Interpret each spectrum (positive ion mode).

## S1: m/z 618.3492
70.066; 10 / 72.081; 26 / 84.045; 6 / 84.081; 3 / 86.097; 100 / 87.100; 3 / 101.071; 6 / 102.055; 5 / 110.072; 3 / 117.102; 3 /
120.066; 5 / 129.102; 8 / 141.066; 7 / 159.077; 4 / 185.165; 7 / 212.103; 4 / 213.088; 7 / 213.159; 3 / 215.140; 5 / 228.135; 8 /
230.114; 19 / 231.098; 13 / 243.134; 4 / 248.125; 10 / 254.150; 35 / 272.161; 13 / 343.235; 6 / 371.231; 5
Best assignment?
Ion formula probably C26H48N7O10+. (p = 0.75). RT = 2.2 min.
Possible structures for C26H47N7O10 [M+H]+ (probability): 0.12 CC(C)CC(NC(=O)C(NC(=O)CN)C(C)O)C(=O)NC(C(=O)NC(CCC(N)=O)C(=O)NC(C(=O)O)C(C)O)C(C)C (in silico); 0.88 other

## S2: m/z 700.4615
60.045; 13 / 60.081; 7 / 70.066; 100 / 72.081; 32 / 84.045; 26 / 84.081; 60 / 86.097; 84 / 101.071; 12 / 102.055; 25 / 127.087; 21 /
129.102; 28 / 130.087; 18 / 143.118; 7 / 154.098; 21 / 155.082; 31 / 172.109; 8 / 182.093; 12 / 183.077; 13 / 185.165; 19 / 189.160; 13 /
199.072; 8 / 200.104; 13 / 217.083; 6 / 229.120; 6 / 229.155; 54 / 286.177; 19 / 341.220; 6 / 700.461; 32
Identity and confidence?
By mass alone: 155.082 C7H11N2O2+, 86.097 C5H12N+, 84.081 C5H10N+, 72.081 C4H10N+, 70.066 C4H8N+. Often a marker: 86.097 (leucine or isoleucine immonium), 84.081 (lysine or pipecolate immonium), 70.066 (proline immonium); isomers are possible. RT = 2.3 min

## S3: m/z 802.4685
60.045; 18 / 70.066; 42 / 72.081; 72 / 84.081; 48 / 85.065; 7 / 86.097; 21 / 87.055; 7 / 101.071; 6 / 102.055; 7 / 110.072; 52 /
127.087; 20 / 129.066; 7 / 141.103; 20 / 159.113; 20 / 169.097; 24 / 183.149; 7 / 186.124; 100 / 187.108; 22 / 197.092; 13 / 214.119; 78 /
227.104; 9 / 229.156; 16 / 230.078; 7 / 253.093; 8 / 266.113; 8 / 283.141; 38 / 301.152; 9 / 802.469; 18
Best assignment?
By mass alone: 110.072 C5H8N3+, 86.097 C5H12N+, 84.081 C5H10N+, 72.081 C4H10N+, 70.066 C4H8N+. Often a marker: 110.072 (histidine immonium), 86.097 (leucine or isoleucine immonium), 84.081 (lysine or pipecolate immonium); isomers are possible. RT = 2.2 min

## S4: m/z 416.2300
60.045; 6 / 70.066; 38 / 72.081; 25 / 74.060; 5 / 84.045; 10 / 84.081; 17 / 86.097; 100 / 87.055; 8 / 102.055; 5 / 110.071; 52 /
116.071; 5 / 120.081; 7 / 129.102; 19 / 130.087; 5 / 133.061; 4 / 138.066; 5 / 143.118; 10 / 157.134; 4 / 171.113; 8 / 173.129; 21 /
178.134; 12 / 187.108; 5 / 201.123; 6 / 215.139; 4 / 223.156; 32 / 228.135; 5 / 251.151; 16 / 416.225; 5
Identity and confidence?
Tentatively CC(C)CC(NC(=O)C(N)Cc1cnc[nH]1)C(=O)NC(Cc1ccccc1)C(=O)O or a related isomer (C21H29N5O4, [M+H]+). Likely class: Polypeptides. (p = 0.52). RT = 2.3 min.
Possible structures for C21H29N5O4 [M+H]+ (probability): 0.13 CC(C)CC(NC(=O)C(N)Cc1cnc[nH]1)C(=O)NC(Cc1ccccc1)C(=O)O; 0.09 CC(C)CC(N)C(=O)NC(Cc1cnc[nH]1)C(=O)NC(Cc1ccccc1)C(=O)O; 0.06 CCC(C)C(NC(=O)C(N)Cc1cnc[nH]1)C(=O)NC(Cc1ccccc1)C(=O)O; 0.72 other

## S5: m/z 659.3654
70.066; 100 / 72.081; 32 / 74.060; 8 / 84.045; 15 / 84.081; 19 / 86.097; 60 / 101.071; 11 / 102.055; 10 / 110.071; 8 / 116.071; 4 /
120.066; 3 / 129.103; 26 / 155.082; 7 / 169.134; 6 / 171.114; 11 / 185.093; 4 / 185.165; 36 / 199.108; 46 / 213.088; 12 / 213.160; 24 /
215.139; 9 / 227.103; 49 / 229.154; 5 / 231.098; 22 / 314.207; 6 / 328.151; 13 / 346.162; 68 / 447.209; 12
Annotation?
By mass alone: 86.097 C5H12N+, 84.081 C5H10N+, 84.045 C4H6NO+, 72.081 C4H10N+, 70.066 C4H8N+. Often a marker: 86.097 (leucine or isoleucine immonium), 84.081 (lysine or pipecolate immonium), 70.066 (proline immonium); isomers are possible. RT = 2.2 min

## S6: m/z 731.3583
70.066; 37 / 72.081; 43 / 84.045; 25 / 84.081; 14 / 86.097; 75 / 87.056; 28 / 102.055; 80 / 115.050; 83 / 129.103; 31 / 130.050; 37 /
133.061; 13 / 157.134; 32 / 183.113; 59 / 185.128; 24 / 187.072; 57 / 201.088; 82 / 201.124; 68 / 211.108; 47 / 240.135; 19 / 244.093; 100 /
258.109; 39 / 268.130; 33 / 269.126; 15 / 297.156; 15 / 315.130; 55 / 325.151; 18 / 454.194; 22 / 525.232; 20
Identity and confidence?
Likely formula C30H50N8O13 ([M+H]+, ion C30H51N8O13+). Likely class: Polypeptides. (p = 0.84). RT = 2.2 min

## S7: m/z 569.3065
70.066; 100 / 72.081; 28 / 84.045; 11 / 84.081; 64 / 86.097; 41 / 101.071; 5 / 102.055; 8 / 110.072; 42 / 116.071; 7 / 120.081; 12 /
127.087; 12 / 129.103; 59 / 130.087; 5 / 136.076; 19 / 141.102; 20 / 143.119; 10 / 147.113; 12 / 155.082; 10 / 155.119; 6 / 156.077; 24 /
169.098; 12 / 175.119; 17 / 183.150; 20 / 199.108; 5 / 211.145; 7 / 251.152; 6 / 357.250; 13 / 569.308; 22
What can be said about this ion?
Likely formula C24H40N8O8 ([M+H]+, ion C24H41N8O8+). This scan alone may not settle the call. (p = 0.83). RT = 2.3 min.
Possible structures for C24H40N8O8 [M+H]+ (probability): 0.14 CC(N)C(=O)N1CCCC1C(=O)N1CCCC1C(=O)NC(CCC(=O)O)C(=O)NC(CCCNC(=N)N)C(=O)O (in silico); 0.86 other

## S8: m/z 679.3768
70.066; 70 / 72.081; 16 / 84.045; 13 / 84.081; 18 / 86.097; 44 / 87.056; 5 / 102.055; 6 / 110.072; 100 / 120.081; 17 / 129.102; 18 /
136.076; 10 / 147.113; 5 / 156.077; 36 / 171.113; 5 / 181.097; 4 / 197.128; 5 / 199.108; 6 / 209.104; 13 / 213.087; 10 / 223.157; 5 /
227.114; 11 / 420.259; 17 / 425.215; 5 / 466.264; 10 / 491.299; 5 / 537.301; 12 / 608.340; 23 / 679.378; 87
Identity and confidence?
By mass alone: 156.077 C6H10N3O2+, 110.072 C5H8N3+, 86.097 C5H12N+, 84.081 C5H10N+, 70.066 C4H8N+. Often a marker: 110.072 (histidine immonium), 86.097 (leucine or isoleucine immonium), 84.081 (lysine or pipecolate immonium); isomers are possible. RT = 2.3 min

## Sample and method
Species: Mus musculus
Acquired on: Q Exactive
Study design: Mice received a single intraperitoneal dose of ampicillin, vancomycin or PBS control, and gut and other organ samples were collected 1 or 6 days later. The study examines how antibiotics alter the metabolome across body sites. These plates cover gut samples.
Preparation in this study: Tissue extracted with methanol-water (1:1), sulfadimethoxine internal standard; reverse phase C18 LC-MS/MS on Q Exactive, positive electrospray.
Extract: methanol-water (1:1)
Method: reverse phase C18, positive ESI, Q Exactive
Project: ABX 3D Mouse Plates 1-16
Repository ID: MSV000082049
